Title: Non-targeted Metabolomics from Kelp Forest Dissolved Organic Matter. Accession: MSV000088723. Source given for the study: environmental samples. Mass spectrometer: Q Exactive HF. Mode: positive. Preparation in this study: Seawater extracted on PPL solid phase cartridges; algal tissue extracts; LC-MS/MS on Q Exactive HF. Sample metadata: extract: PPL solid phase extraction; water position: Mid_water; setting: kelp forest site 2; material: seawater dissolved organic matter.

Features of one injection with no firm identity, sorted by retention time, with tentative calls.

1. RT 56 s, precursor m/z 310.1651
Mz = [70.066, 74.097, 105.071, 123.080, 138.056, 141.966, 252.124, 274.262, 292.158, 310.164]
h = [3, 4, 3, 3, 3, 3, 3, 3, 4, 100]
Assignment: Ion formula probably C16H24NO5+. This ion alone may not settle the call. Estimated probability 0.89.
Peak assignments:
- 310.164 C16H24NO5+ precursor
- 252.124 C13H18NO4+
- 138.056 C7H8NO2+
- 123.080 C8H11O+
- 105.071 C8H9+
- 74.097 C4H12N+
- 70.066 C4H8N+

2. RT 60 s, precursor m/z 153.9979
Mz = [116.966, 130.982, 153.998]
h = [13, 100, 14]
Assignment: Reads as inorganic or metal-containing ion. Estimated probability 0.80.

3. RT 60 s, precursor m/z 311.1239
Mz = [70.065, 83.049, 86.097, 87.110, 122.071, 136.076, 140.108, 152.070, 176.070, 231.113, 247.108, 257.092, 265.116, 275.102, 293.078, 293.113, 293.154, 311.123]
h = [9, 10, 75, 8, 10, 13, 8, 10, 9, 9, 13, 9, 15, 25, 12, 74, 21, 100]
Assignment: C14H19N2O6+; most likely C14H18N2O6 as [M+H]+. No structure assigned.

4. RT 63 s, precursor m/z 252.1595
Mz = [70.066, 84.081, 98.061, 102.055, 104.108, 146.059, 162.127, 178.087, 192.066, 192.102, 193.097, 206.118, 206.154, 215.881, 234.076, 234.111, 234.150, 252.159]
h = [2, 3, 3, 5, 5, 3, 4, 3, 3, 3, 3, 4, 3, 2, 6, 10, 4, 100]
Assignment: Ion formula probably C14H22NO3+. Estimated probability 0.73.
Peak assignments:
- 252.159 C14H22NO3+ precursor
- 234.150 C14H20NO2+
- 206.154 C13H20NO+
- 206.118 C12H16NO2+
- 192.102 C11H14NO2+
- 178.087 C10H12NO2+
- 104.108 C5H14NO+
- 102.055 C4H8NO2+
- 98.061 C5H8NO+
- 84.081 C5H10N+
- 70.066 C4H8N+

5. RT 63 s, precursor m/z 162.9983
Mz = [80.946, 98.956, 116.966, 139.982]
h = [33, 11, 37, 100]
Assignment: Reads as inorganic or metal-containing ion. Estimated probability 0.80.

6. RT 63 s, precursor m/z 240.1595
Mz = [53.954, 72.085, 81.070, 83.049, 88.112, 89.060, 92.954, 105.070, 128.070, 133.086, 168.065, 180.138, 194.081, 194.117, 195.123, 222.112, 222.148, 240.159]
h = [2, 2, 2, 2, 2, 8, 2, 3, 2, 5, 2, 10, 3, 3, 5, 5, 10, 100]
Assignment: C13H22NO3+; most likely C13H21NO3 as [M+H]+. No structure assigned.

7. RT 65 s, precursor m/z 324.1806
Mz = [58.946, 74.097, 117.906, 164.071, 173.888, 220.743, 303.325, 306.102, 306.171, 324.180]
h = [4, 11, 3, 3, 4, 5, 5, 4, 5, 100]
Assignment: Ion formula probably C17H26NO5+.

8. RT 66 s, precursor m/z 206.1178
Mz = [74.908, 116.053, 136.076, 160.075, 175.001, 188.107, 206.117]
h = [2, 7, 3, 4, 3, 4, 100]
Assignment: Ion formula probably C12H16NO2+.

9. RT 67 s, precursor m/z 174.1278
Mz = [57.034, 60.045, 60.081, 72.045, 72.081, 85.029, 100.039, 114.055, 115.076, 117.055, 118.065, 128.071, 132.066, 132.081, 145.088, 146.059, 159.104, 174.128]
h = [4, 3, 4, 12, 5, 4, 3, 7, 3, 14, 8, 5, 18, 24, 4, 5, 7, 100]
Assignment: Ion formula C12H16N+; adduct and structure open.

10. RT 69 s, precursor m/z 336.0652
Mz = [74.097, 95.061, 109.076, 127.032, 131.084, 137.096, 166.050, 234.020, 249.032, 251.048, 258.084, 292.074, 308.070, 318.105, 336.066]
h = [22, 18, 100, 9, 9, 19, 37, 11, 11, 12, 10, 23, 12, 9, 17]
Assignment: Ion formula probably C14H14N3O5S+. Estimated probability 0.53.
Peak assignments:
- 336.066 C14H14N3O5S+ precursor
- 166.050 C8H8NO3+
- 127.032 C5H7N2S+
- 109.076 C6H9N2+
- 95.061 C5H7N2+

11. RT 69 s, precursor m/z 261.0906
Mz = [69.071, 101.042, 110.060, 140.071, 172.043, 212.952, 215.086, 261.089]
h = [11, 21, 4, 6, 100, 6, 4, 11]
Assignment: C10H17N2O4S+; most likely C10H16N2O4S as [M+H]+. No structure assigned. Estimated probability 0.90.
Peak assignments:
- 261.089 C10H17N2O4S+ precursor
- 215.086 C9H15N2O2S+
- 172.043 C7H10NO2S+
- 140.071 C7H10NO2+
- 110.060 C6H8NO+
- 101.042 C5H9S+
- 69.071 C5H9+

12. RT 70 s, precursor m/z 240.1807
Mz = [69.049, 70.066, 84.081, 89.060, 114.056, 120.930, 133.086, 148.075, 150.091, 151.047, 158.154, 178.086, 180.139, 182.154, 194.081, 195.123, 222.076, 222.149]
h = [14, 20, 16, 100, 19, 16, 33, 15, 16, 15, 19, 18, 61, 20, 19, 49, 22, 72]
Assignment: Ion formula C10H26NO5+; adduct and structure open. This scan alone may not settle the call.

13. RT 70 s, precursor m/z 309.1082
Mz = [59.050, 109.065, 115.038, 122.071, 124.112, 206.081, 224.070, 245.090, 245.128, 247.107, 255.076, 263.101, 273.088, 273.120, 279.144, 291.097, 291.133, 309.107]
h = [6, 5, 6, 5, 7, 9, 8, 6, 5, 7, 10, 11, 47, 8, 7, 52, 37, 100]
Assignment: Precursor loses 2 H2O to 273.088, 3 H2O to 255.076. Small ions: 124.112 C8H14N+, 122.071 C6H8N3+, 109.065 C7H9O+.

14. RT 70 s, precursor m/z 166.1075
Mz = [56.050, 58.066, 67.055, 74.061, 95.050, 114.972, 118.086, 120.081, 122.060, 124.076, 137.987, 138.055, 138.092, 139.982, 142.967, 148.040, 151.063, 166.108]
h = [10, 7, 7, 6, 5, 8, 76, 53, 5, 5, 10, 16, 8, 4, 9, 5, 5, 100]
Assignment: Ion formula C6H16NO4+; adduct and structure open.

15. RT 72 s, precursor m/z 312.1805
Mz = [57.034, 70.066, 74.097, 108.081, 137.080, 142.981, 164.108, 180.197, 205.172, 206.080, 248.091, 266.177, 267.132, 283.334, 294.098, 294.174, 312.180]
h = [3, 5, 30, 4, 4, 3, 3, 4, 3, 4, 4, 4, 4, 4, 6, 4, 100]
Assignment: Ion formula probably C16H26NO5+.

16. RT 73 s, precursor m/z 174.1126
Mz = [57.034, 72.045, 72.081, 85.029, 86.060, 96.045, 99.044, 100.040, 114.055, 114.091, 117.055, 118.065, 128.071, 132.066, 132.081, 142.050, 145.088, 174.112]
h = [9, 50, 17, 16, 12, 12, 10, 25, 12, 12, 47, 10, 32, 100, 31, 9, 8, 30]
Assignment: C8H16NO3+; most likely C8H15NO3 as [M+H]+. No structure assigned. Estimated probability 0.85.
Peak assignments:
- 174.112 C8H16NO3+ precursor
- 132.066 C5H10NO3+
- 128.071 C6H10NO2+
- 117.055 C5H9O3+
- 114.091 C6H12NO+
- 114.055 C5H8NO2+
- 100.040 C4H6NO2+
- 99.044 C5H7O2+
- 96.045 C5H6NO+
- 86.060 C4H8NO+
- 85.029 C4H5O2+
- 72.081 C4H10N+
- 72.045 C3H6NO+
- 57.034 C3H5O+

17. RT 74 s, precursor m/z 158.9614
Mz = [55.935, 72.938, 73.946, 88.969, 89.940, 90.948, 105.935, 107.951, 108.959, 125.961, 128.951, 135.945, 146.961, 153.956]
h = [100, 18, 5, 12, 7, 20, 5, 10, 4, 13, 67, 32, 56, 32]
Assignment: Reads as inorganic or metal-containing ion. Estimated probability 0.80.

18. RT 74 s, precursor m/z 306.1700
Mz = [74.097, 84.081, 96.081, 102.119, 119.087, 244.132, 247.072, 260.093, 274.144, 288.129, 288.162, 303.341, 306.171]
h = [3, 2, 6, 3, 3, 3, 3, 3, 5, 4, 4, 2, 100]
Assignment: Ion formula probably C17H24NO4+.

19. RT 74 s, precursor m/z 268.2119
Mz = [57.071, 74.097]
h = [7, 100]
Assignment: Ion formula probably C12H30NO5+. Estimated probability 0.58.
Peak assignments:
- 57.071 C4H9+

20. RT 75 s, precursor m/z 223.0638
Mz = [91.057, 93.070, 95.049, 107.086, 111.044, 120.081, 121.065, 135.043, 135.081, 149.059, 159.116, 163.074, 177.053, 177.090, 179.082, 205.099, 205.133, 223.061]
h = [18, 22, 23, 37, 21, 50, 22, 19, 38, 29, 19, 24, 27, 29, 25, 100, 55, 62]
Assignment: Small ions: 135.081 C9H11O+, 121.065 C8H9O+, 120.081 C8H10N+, 107.086 C8H11+, 95.049 C6H7O+, 93.070 C7H9+. Often a marker: 120.081 (phenylalanine immonium); isomers are possible.

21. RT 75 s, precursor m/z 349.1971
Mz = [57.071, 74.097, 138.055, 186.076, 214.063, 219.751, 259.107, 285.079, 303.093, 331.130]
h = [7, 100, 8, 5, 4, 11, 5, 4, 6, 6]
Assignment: Ion formula probably C15H29N2O7+. This ion alone may not settle the call. Estimated probability 0.70.
Peak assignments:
- 186.076 C8H12NO4+
- 138.055 C7H8NO2+
- 74.097 C4H12N+
- 57.071 C4H9+

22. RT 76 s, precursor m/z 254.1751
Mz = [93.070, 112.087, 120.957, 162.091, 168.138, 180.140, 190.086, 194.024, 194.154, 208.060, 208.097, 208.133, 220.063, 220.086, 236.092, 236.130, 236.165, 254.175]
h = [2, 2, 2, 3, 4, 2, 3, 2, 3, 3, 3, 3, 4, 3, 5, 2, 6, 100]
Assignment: Ion formula probably C14H24NO3+.

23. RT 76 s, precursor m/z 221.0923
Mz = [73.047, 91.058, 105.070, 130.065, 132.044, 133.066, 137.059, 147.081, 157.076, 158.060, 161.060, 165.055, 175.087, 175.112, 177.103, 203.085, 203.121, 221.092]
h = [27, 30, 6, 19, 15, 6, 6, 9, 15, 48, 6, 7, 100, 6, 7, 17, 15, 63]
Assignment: C11H13N2O3+; most likely C11H12N2O3 as [M+H]+. No structure assigned. Estimated probability 0.88.
Possible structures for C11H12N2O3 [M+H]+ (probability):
- Oxindolylalanine, NC(CC1C(=O)Nc2ccccc21)C(=O)O: 0.47
- O=C(O)C1CC2c3ccccc3NOC2N1: 0.04
- something else: 0.49
Peak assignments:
- 221.092 C11H13N2O3+ precursor
- 177.103 C10H13N2O+
- 175.087 C10H11N2O+
- 165.055 C9H9O3+
- 161.060 C10H9O2+
- 158.060 C10H8NO+
- 157.076 C10H9N2+
- 147.081 C10H11O+
- 137.059 C8H9O2+
- 133.066 C9H9O+
- 132.044 C8H6NO+
- 130.065 C9H8N+
- 105.070 C8H9+

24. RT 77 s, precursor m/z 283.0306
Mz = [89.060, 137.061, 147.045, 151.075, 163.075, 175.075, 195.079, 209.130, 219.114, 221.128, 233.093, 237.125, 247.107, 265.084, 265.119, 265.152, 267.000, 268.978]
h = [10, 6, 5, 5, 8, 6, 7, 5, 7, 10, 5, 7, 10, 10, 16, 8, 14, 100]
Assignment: Reads as inorganic or metal-containing ion. This scan alone may not settle the call. Estimated probability 0.78.

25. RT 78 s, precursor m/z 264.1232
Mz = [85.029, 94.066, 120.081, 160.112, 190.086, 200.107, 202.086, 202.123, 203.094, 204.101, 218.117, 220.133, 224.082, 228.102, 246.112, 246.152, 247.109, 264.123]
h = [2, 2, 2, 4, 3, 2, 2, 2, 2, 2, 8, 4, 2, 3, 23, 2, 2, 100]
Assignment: C14H18NO4+; most likely C14H17NO4 as [M+H]+. No structure assigned. Estimated probability 0.86.
Peak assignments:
- 264.123 C14H18NO4+ precursor
- 246.112 C14H16NO3+
- 228.102 C14H14NO2+
- 220.133 C13H18NO2+
- 202.123 C13H16NO+
- 200.107 C13H14NO+
- 190.086 C11H12NO2+
- 160.112 C11H14N+
- 120.081 C8H10N+
- 94.066 C6H8N+
- 85.029 C4H5O2+
